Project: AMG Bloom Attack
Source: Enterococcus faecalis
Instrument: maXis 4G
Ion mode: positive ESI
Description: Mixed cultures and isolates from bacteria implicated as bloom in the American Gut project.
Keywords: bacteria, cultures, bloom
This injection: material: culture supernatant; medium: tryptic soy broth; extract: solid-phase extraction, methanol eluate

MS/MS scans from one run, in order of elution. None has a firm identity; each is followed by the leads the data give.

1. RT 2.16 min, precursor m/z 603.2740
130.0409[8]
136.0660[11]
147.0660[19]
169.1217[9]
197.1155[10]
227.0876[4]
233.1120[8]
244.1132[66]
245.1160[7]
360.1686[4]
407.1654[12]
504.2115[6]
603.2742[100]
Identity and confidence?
Tentative formulas, best first: C31H43N2O8S+ (97% of fragment height). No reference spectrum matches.

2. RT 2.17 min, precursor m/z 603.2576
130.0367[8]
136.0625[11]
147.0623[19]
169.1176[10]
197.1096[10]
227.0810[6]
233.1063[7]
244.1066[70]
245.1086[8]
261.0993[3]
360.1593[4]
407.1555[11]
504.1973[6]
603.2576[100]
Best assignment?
No formula scored well. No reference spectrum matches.

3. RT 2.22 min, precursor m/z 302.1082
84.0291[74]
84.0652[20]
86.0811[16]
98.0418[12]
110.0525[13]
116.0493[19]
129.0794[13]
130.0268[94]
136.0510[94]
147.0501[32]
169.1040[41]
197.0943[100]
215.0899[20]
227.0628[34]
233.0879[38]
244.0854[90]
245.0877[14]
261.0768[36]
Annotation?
Low-mass fragments fit 116.0493 C8H6N+. No formula scored well. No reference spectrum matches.

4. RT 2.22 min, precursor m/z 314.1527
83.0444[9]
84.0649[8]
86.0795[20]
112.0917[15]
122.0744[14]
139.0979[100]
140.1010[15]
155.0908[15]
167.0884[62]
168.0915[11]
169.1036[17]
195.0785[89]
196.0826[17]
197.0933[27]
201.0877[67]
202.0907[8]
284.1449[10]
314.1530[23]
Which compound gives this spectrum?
Tentative formulas, best first: C14H24N3O3S+ (70% of fragment height). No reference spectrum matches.

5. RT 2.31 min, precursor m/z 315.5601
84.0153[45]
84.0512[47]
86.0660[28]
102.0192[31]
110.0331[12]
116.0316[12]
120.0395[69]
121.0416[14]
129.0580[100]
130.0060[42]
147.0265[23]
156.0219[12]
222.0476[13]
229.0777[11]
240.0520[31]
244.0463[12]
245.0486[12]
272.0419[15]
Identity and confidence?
Low-mass fragments fit 110.0331 C4H4N3O+, 102.0192 C3H4NO3+. No formula scored well. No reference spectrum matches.

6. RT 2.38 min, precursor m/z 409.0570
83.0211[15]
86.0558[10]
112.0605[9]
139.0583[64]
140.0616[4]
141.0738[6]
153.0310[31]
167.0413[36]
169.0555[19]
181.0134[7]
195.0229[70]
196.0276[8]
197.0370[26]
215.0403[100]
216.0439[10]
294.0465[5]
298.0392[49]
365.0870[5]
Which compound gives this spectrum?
No formula scored well. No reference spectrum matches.

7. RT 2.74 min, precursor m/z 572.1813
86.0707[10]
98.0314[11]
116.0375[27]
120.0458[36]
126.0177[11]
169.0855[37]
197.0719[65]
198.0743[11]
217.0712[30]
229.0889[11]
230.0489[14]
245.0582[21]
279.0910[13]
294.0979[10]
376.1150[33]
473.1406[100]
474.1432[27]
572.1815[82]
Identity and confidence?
Tentative formulas, best first: C34H26N3O6+ (93% of fragment height). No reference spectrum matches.

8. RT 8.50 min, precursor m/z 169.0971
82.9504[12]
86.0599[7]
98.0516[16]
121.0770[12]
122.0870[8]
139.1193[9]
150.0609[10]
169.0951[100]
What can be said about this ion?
Tentative composition C8H13N2O2+. A better scan would help confirm this.

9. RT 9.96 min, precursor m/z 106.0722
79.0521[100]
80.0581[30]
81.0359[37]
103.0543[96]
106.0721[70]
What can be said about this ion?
Tentative composition C8H9+. The selected precursor is its M+1 isotope peak.
